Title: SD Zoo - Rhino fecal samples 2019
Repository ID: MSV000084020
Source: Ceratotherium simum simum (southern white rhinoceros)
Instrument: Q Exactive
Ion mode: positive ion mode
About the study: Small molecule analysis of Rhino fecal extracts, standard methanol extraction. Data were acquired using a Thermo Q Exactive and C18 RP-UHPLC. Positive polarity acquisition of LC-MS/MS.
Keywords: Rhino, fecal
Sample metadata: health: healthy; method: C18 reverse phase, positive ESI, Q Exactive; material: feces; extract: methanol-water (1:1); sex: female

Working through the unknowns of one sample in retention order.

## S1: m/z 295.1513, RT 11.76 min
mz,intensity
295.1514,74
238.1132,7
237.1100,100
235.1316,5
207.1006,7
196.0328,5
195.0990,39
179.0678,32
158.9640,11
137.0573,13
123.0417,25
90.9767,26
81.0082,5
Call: Ion C14H24NaO5+, likely [M+Na]+ of C14H24O5; structure open. Confidence 0.81.
Possible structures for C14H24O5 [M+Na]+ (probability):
  CC(CC1COC(C)(C)O1)C1OC(C)(C)OC1C=O (0.10)
  CC=CC1OC(C)(C)OC1C(O)C1COC(C)(C)O1 (0.05)
  other (0.85)

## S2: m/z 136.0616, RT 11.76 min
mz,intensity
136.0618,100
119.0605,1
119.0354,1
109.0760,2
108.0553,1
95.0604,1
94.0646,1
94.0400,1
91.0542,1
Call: Precursor loses NH3 to 119.0354. The ion is C5H6N5+.

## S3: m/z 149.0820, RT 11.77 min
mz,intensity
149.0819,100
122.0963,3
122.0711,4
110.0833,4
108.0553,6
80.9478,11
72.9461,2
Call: Precursor loses HCN to 122.0711. The ion is C7H9N4+.

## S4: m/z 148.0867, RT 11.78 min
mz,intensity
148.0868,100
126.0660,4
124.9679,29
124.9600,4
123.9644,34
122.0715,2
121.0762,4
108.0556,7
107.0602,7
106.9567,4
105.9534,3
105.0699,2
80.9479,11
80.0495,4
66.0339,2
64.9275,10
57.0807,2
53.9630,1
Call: Precursor loses HCN to 121.0762. Tentative composition C8H10N3+.

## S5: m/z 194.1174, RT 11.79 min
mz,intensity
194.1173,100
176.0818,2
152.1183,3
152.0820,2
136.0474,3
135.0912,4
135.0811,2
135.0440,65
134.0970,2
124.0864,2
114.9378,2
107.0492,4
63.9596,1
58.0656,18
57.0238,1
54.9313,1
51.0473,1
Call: Precursor loses C3H9N to 135.0440. [M]+ of C11H16NO2; best candidate, uncertain: (4-carboxyphenyl)methyl-trimethylazanium, C[N+](C)(C)Cc1ccc(C(=O)O)cc1. Confidence 0.56.
Possible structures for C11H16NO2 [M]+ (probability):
  (4-carboxyphenyl)methyl-trimethylazanium, C[N+](C)(C)Cc1ccc(C(=O)O)cc1 (0.56)
  (3-carboxyphenyl)methyl-trimethylazanium, C[N+](C)(C)Cc1cccc(C(=O)O)c1 (0.06)
  other (0.38)

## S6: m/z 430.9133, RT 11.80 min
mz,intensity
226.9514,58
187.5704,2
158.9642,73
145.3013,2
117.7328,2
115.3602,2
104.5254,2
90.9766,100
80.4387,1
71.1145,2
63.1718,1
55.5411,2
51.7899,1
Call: Reads as salt cluster ion (C6H6O12Na7+). Confidence 0.84.

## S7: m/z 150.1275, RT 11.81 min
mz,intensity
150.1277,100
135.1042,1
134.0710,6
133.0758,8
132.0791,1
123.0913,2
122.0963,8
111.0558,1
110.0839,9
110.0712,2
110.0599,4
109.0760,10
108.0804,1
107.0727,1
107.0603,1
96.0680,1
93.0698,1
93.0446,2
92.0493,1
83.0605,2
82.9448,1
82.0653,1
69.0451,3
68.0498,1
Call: Precursor loses C2H4 to 122.0963, C3H6 to 108.0804, C5H8 to 82.0653. The ion is C10H16N+.

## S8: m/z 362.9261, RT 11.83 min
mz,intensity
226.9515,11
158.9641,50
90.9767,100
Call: Reads as salt cluster ion (C5H5O10Na6+). Confidence 0.94.

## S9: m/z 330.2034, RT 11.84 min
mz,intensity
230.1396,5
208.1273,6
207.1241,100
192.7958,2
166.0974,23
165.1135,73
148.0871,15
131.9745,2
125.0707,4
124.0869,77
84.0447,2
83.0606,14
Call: Tentative composition C16H24N7O+. This ion alone may not settle the call. Confidence 0.62.

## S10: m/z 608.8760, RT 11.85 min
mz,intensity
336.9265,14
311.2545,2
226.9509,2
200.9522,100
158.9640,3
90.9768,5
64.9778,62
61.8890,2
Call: Reads as inorganic or metal-containing ion. Confidence 0.80.

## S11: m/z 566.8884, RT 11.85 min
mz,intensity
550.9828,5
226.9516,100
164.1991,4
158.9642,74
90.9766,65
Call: Reads as inorganic or metal-containing ion. Confidence 0.80.

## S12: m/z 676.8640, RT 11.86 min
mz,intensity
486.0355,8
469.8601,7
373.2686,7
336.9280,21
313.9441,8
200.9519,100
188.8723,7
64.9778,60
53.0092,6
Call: Reads as inorganic or metal-containing ion. Confidence 0.80.

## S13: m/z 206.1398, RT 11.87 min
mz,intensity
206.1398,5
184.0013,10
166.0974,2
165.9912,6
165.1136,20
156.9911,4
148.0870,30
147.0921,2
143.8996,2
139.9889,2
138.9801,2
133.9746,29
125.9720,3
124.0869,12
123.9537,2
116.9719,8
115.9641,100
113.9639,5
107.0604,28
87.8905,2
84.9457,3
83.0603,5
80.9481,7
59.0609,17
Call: The ion is C10H16N5+. Much of the strong signal is not assigned to this ion.

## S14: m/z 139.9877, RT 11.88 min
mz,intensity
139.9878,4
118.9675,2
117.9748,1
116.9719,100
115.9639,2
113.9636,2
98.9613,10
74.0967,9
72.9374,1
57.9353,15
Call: Reads as inorganic or metal-containing ion. This scan alone may not settle the call. Confidence 0.78.

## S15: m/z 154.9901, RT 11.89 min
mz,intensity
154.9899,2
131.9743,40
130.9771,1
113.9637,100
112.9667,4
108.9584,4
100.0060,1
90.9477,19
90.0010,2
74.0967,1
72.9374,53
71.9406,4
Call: Reads as inorganic or metal-containing ion. Confidence 0.80.

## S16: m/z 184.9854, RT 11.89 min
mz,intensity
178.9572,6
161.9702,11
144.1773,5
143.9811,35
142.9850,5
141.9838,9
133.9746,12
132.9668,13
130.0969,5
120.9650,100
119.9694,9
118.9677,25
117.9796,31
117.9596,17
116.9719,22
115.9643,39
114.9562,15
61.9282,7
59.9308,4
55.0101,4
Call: Reads as inorganic or metal-containing ion. Confidence 0.80.

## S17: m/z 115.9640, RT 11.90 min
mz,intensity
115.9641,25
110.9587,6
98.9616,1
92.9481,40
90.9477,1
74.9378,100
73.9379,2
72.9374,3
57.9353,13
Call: Reads as inorganic or metal-containing ion. Confidence 0.80.

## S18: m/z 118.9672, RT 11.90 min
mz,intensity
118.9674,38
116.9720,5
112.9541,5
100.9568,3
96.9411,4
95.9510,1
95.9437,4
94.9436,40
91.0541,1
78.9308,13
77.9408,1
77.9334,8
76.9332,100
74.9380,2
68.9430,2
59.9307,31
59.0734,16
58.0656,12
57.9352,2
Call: Reads as inorganic or metal-containing ion. Confidence 0.80.

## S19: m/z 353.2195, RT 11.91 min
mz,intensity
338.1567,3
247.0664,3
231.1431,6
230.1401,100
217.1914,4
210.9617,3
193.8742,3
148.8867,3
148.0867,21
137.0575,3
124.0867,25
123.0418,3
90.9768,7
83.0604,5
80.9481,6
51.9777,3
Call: Reads as magnesium adduct ion (MgC13H35N3O4S+). This scan alone may not settle the call. Confidence 0.69.
